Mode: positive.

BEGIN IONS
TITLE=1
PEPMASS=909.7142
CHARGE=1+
67.0548 65 C5H7+
79.0545 29 C6H7+
81.0703 59 C6H9+
95.0859 54 C7H11+
101.0747 28
216.0935 120 C17H12+•
286.9906 45
300.9601 33
335.2187 62 C18H32NaO4+
909.7149 999 C55H98NaO8+ (precursor)
END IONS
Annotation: Best ion formula, uncertain: C55H98NaO8+. It comes off at 630 s. CE 40.

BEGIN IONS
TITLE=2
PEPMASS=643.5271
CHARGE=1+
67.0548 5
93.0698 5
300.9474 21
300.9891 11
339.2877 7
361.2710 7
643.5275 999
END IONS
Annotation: Best ion formula, uncertain: C39H72NaO5+. It comes off at 630 s. CE 40.

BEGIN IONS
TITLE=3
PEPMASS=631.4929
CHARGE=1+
67.0547 16 C5H7+
69.0705 10 C5H9+
81.0703 20 C6H9+
93.0702 8 C7H9+
95.0857 16 C7H11+
295.2249 11 C16H32NaO3+
300.9630 38
319.1936 15
375.2499 17 C21H36NaO4+
631.4915 999 C37H68NaO6+ (precursor)
END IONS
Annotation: Composition C37H68NaO6+; not identified further. A better scan would help confirm this. It comes off at 630 s. CE 40.

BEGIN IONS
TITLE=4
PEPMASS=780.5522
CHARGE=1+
57.0707 130 C4H9+
67.0550 166 C5H7+
81.0705 190 C6H9+
86.0970 745 C5H12N+
95.0860 182 C7H11+
125.0000 198 C2H6O4P+
146.9818 880
184.0736 999 C5H15NO4P+
597.4849 456 C32H70O7P+
721.4781 485
END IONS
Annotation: Tentatively the lipid PC 36:5 (C44H78NO8P, [M+H]+). It comes off at 630 s. CE 40.

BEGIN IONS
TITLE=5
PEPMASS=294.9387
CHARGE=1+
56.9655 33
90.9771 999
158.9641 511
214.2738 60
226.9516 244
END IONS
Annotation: Likely inorganic or metal-containing ion. It comes off at 630 s. CE 40.

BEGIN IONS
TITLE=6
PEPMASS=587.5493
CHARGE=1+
64.9779 5
67.0547 7 C5H7+
81.0704 10 C6H9+
95.0859 8 C7H11+
282.2784 34
300.9608 14
304.2612 65 C18H35NNaO+
306.2763 9 C18H37NNaO+
445.4142 8 C27H54N2NaO+
587.5489 999 C36H72N2NaO2+ (precursor)
END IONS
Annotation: C36H72N2NaO2+; most likely C36H72N2O2 as [M+Na]+. No structure assigned. This ion alone may not settle the call. It comes off at 631 s. CE 40.

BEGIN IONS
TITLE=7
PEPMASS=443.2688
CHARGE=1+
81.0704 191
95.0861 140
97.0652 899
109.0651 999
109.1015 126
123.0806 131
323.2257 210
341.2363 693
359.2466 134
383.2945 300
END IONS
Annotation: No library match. Tentative formulas, best first: C29H35N2O2+ (86% of fragment height); C23H40ClN2O4+ (90% of fragment height). Top candidate: [M+H]+ of C29H34N2O2. If C29H35N2O2+: peaks explained: 123.0806 C8H11O+, 109.1015 C8H13+, 109.0651 C7H9O+, 97.0652 C6H9O+, 95.0861 C7H11+, 81.0704 C6H9+. The spectrum may be mixed. It comes off at 631 s. CE 40.

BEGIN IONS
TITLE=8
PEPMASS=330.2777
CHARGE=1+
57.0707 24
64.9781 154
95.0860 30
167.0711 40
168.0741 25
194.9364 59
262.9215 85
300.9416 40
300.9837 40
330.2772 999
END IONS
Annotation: Best ion formula, uncertain: C20H37NNaO+. This ion alone may not settle the call. It comes off at 631 s. CE 40.

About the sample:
Sample origin: Triticum aestivum
Mass spectrometer: Thermo Q Exactive HF-X Orbitrap
Material: grain
Method: positive polarity, C18
Extract: 80% methanol
Strain: Zhoumai 22
Sample: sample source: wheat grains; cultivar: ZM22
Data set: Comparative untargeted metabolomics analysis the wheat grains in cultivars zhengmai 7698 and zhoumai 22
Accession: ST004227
